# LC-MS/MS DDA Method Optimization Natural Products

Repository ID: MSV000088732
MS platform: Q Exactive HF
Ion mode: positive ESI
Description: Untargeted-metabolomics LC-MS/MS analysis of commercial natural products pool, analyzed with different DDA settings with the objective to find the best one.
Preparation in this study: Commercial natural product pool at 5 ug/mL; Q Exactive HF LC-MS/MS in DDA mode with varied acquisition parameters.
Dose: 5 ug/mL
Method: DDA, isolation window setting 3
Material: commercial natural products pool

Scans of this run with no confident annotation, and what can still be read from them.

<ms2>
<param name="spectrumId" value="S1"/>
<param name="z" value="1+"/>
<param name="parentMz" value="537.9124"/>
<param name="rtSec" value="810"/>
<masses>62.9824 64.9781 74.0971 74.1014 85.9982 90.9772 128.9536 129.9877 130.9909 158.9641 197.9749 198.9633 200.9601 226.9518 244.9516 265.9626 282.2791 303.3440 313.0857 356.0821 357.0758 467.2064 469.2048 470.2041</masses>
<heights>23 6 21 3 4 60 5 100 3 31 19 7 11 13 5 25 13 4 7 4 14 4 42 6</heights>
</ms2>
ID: Reads as inorganic or metal-containing ion. (p = 0.80)

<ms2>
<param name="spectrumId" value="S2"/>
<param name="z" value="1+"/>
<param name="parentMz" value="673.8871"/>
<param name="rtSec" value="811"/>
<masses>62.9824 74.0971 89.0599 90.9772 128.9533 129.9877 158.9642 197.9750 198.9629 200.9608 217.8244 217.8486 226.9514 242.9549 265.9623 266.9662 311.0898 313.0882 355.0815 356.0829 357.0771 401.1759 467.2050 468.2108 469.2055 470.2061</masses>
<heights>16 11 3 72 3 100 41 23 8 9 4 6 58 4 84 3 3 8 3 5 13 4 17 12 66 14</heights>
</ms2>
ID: Reads as inorganic or metal-containing ion. (p = 0.80)

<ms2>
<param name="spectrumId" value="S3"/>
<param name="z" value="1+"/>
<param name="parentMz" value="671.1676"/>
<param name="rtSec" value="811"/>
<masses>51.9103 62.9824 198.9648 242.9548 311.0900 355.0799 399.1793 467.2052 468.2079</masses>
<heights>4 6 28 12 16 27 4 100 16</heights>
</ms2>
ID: Ranked ion formulas (unconfirmed): C22H37N2NaO18P+ (score 0.13, explains 83%).

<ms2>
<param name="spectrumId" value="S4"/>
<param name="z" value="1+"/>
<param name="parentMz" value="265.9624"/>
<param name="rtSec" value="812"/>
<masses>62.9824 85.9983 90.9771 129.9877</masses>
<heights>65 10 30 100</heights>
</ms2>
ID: Reads as inorganic or metal-containing ion. (p = 0.80)

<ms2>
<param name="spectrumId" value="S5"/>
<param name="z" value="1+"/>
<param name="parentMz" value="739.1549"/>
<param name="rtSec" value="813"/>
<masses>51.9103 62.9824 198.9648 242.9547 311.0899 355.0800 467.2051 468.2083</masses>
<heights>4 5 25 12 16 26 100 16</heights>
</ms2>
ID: Ranked ion formulas (unconfirmed): C22H36N4O22P+ (score 0.58, explains 83%). If right, neutral C22H35N4O22P, [M+H]+.

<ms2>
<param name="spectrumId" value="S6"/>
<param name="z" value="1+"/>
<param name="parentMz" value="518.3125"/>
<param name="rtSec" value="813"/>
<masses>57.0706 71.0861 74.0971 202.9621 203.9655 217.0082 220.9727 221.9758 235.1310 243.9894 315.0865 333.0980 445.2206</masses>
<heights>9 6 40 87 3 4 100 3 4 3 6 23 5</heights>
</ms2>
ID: Ranked ion formulas (unconfirmed): C24H49NNaO7S+ (score 0.15, explains 68%). Small ions: 74.0971 C4H12N+, 71.0861 C5H11+.

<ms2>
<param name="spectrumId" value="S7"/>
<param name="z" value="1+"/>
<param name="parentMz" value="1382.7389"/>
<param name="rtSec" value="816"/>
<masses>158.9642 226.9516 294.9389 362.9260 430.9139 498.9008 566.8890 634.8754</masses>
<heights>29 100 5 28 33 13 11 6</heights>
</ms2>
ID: Probably not a sample metabolite as such: salt cluster ion, C20O20F30Na11+. (p = 0.69)

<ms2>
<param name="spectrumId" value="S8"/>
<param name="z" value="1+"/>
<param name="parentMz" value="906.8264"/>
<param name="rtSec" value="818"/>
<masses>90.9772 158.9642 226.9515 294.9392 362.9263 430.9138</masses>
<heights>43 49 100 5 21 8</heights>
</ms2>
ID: Probably not a sample metabolite as such: salt cluster ion, C13H13O26Na14+. This scan alone may not settle the call. (p = 0.88)
